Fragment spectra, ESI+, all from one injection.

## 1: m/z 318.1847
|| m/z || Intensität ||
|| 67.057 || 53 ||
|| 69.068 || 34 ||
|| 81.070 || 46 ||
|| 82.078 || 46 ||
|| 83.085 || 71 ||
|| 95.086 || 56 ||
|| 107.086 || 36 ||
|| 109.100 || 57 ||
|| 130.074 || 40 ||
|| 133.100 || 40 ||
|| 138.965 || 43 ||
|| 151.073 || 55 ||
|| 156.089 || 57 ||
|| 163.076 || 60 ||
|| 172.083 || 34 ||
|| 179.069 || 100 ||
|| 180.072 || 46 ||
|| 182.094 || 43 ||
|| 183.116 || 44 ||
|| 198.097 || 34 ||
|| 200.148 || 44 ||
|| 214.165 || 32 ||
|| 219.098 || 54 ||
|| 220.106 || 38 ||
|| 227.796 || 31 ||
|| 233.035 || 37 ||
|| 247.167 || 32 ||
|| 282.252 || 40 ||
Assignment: Fragments with one fitting formula: 107.086 C8H11+, 95.086 C7H11+, 83.085 C6H11+, 81.070 C6H9+. Formula: undetermined. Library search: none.

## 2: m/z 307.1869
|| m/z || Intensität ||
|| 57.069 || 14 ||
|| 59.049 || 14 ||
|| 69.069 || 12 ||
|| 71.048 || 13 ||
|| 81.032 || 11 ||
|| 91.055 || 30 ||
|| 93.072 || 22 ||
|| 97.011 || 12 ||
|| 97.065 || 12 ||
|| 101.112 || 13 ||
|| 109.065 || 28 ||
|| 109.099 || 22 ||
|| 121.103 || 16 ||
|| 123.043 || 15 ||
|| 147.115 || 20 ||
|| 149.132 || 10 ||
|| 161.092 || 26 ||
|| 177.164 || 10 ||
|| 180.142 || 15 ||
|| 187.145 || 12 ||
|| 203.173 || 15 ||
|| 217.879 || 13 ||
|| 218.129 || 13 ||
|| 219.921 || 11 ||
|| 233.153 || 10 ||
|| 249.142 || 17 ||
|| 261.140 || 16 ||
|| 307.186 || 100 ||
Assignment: Fragments with one fitting formula: 91.055 C7H7+, 69.069 C5H9+, 59.049 C3H7O+, 57.069 C4H9+. Formula: undetermined. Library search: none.

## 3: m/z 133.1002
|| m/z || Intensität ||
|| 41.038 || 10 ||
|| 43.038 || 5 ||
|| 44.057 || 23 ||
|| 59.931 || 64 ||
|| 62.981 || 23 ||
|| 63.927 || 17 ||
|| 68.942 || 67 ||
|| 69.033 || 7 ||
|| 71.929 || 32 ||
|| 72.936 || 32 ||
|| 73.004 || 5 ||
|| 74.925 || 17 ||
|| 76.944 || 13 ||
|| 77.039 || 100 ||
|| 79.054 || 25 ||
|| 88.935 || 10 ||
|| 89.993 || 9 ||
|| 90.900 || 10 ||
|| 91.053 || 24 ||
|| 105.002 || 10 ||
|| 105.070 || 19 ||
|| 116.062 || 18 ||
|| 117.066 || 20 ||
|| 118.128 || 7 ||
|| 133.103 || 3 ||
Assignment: Best ion formula, uncertain: C10H13+. This spectrum alone may not be enough to confirm it. Much of the strong signal is not assigned to this ion.

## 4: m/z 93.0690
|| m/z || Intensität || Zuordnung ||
|| 41.038 || 2 ||  ||
|| 51.024 || 70 || C4H3+ ||
|| 53.038 || 13 || C4H5+ ||
|| 59.930 || 11 ||  ||
|| 62.984 || 14 ||  ||
|| 65.039 || 36 || C5H5+ ||
|| 77.038 || 100 || C6H5+ ||
|| 78.045 || 6 ||  ||
|| 91.053 || 50 ||  ||
|| 93.069 || 11 || precursor ||
Assignment: Best ion formula, uncertain: C7H9+. (p = 0.90).

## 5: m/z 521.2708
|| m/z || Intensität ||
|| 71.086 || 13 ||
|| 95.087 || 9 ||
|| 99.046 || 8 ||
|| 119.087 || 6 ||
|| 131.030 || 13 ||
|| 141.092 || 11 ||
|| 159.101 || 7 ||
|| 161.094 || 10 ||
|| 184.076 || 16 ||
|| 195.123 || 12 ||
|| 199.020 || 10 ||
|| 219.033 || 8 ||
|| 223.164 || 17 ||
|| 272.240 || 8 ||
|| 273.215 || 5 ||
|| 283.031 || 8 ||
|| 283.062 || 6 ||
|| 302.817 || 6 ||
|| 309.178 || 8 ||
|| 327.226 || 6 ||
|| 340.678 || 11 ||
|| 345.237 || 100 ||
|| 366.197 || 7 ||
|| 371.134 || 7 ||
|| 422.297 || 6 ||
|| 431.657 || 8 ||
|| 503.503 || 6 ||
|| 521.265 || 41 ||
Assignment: Mass differences fit C6H8O6 to 345.237. Fragments with one fitting formula: 141.092 C8H13O2+, 95.087 C7H11+, 71.086 C5H11+. Formula: undetermined. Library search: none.

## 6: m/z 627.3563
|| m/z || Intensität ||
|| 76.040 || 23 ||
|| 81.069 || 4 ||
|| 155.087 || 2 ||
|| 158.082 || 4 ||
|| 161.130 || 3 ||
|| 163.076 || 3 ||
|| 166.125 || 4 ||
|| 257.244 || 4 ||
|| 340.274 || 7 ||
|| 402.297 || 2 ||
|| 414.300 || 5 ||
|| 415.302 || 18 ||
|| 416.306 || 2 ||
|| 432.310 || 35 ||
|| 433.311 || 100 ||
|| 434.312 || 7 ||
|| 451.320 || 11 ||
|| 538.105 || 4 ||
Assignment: Mass differences fit C6H8O6 to 451.320. Fragments with one fitting formula: 76.040 C2H6NO2+. Formula: undetermined. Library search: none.

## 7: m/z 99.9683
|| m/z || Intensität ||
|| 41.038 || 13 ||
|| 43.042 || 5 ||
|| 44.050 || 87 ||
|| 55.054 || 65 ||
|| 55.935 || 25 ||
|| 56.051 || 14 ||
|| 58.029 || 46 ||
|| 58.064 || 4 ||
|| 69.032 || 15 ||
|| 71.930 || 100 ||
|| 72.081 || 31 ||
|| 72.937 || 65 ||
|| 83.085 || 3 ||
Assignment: Formula: undetermined. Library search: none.

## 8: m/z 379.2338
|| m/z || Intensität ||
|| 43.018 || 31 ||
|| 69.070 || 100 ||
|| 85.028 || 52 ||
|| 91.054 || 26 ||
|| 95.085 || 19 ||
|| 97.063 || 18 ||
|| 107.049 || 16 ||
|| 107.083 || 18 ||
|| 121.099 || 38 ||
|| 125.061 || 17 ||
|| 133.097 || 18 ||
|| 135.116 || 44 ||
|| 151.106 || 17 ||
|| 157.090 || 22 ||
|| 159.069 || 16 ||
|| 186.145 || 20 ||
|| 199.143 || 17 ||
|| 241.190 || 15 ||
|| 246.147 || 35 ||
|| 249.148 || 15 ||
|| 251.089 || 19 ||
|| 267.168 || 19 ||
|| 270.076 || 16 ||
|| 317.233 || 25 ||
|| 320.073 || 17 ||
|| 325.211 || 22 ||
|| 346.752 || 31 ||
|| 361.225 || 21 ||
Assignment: Fragments with one fitting formula: 125.061 C7H9O2+, 95.085 C7H11+, 91.054 C7H7+, 69.070 C5H9+, 43.018 C2H3O+. Candidate ion formulas, none certain: C19H31N4O4+, score 0.14. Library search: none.

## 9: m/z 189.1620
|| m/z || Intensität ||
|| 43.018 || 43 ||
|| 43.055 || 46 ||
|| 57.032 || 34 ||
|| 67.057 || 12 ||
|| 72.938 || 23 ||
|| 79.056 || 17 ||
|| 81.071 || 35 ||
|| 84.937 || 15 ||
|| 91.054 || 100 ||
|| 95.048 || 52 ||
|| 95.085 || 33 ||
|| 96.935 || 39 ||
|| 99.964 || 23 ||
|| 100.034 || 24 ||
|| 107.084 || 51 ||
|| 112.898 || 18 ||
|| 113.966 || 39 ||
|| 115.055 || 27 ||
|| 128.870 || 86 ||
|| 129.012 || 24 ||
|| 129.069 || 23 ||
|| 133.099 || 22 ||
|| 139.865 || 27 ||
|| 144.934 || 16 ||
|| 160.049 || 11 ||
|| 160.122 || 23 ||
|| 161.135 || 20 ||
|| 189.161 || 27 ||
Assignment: Mass differences fit C4H8 to 133.099. Fragments with one fitting formula: 95.085 C7H11+, 81.071 C6H9+, 43.055 C3H7+, 43.018 C2H3O+. Formula: undetermined. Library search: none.

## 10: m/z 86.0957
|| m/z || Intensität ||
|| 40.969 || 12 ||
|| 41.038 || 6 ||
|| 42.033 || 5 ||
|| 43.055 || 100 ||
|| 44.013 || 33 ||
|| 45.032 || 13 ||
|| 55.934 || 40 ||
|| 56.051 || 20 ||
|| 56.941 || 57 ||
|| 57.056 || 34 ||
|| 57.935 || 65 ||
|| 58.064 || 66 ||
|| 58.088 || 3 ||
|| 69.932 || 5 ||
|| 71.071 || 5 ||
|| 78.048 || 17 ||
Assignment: Best ion formula, uncertain: C5H12N+. This spectrum alone may not be enough to confirm it. Much of the strong signal is not assigned to this ion.

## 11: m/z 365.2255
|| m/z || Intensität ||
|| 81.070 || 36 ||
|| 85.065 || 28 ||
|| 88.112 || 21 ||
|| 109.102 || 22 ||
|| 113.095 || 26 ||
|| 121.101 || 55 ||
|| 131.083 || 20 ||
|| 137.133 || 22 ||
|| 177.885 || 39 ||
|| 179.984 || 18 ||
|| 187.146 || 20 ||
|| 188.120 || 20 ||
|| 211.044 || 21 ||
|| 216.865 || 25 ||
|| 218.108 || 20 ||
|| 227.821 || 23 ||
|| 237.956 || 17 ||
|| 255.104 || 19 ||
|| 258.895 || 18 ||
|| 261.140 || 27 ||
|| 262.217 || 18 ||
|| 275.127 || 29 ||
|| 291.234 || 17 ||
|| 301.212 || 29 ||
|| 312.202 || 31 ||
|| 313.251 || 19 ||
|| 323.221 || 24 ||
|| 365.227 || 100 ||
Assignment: Fragments with one fitting formula: 137.133 C10H17+, 121.101 C9H13+, 109.102 C8H13+, 88.112 C5H14N+, 81.070 C6H9+. Formula: undetermined. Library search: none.

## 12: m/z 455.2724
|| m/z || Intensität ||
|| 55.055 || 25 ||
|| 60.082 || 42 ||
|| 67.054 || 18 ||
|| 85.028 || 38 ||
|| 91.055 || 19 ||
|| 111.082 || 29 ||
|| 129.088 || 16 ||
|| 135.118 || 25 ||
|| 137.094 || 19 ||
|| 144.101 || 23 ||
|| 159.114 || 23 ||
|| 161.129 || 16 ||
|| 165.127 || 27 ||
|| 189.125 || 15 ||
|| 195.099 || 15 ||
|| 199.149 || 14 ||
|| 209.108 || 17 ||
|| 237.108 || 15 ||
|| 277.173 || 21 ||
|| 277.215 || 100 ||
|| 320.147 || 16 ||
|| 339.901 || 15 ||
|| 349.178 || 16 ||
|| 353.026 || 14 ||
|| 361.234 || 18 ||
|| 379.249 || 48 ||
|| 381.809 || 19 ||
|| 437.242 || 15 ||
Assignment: Fragments with one fitting formula: 91.055 C7H7+, 85.028 C4H5O2+, 67.054 C5H7+, 60.082 C3H10N+, 55.055 C4H7+. Formula: undetermined. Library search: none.

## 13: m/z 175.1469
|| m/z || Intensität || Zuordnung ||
|| 55.054 || 63 || C4H7+ ||
|| 65.037 || 20 ||  ||
|| 77.038 || 43 || C6H5+ ||
|| 79.054 || 91 || C6H7+ ||
|| 80.055 || 23 ||  ||
|| 80.973 || 39 ||  ||
|| 81.070 || 100 || C6H9+ ||
|| 87.937 || 12 ||  ||
|| 91.055 || 58 || C7H7+ ||
|| 93.070 || 39 || C7H9+ ||
|| 95.085 || 84 || C7H11+ ||
|| 98.984 || 37 ||  ||
|| 100.981 || 12 ||  ||
|| 105.070 || 73 || C8H9+ ||
|| 107.086 || 31 || C8H11+ ||
|| 109.100 || 25 || C8H13+ ||
|| 114.948 || 10 ||  ||
|| 115.050 || 11 ||  ||
|| 119.088 || 87 ||  ||
|| 130.040 || 41 ||  ||
|| 131.084 || 15 ||  ||
|| 133.070 || 34 ||  ||
|| 133.101 || 62 || C10H13+ ||
|| 146.072 || 17 ||  ||
|| 147.074 || 36 ||  ||
|| 147.115 || 26 || C11H15+ ||
|| 157.099 || 40 ||  ||
|| 175.146 || 27 || precursor ||
Assignment: Best ion formula, uncertain: C13H19+. (p = 0.66).

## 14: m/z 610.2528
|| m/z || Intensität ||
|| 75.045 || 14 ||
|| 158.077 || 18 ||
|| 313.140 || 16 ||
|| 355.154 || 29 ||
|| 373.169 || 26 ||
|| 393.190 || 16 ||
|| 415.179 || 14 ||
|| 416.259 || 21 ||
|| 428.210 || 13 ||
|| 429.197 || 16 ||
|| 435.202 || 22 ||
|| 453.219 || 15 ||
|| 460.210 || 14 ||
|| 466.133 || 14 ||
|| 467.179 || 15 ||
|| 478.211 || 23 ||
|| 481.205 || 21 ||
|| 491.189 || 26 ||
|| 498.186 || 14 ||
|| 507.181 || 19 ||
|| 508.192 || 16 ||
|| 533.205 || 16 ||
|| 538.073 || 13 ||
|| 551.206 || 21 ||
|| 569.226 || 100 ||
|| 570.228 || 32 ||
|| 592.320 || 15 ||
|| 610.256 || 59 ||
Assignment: Mass differences fit C5H8O4 to 478.211. Formula: undetermined. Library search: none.

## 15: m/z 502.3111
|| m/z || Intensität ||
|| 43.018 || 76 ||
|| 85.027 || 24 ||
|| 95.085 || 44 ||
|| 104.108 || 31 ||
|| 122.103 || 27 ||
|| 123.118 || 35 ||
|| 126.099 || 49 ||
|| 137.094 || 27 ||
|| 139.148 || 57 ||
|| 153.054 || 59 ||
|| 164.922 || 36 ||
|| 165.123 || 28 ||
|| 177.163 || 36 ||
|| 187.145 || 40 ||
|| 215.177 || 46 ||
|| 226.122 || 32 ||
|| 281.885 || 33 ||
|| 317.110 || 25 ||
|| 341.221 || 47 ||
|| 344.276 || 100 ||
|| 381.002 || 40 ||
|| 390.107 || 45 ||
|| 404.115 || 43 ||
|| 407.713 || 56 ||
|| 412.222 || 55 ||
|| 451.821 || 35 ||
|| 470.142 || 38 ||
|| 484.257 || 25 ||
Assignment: Fragments with one fitting formula: 165.123 C6H17N2O3+, 139.148 C10H19+, 104.108 C5H14NO+, 95.085 C7H11+, 43.018 C2H3O+. Formula: undetermined. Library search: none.

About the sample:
Species: Homo sapiens
Instrument: 6545 Q-TOF LC/MS
Data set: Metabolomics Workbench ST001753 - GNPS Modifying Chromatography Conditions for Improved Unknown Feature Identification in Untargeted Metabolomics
